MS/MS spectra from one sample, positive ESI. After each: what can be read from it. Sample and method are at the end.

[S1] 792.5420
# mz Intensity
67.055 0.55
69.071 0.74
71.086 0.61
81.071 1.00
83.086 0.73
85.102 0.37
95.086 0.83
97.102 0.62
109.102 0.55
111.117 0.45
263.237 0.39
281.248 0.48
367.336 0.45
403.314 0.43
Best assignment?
By mass alone: 111.117 C8H15+, 109.102 C8H13+, 97.102 C7H13+, 95.086 C7H11+, 85.102 C6H13+, 83.086 C6H11+, 81.071 C6H9+, 71.086 C5H11+, 69.071 C5H9+, 67.055 C5H7+. No formula scored well. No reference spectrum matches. It comes off at 935 s.

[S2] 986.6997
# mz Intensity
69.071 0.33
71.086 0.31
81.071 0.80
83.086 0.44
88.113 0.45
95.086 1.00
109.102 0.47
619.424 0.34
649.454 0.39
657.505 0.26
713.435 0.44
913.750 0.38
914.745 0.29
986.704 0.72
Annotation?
By mass alone: 109.102 C8H13+, 95.086 C7H11+, 88.113 C5H14N+, 83.086 C6H11+, 81.071 C6H9+, 71.086 C5H11+, 69.071 C5H9+. No formula scored well. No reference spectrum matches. It comes off at 935 s.

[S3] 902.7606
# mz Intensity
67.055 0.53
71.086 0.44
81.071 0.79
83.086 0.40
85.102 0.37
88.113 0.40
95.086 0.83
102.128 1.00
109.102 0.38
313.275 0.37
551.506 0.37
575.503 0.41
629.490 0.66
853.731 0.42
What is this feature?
By mass alone: 109.102 C8H13+, 102.128 C6H16N+, 95.086 C7H11+, 88.113 C5H14N+, 85.102 C6H13+, 83.086 C6H11+, 81.071 C6H9+, 71.086 C5H11+, 67.055 C5H7+. No formula scored well. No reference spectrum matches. It comes off at 934 s.

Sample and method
Species: Homo sapiens
Acquired on: Q-Exactive
Preparation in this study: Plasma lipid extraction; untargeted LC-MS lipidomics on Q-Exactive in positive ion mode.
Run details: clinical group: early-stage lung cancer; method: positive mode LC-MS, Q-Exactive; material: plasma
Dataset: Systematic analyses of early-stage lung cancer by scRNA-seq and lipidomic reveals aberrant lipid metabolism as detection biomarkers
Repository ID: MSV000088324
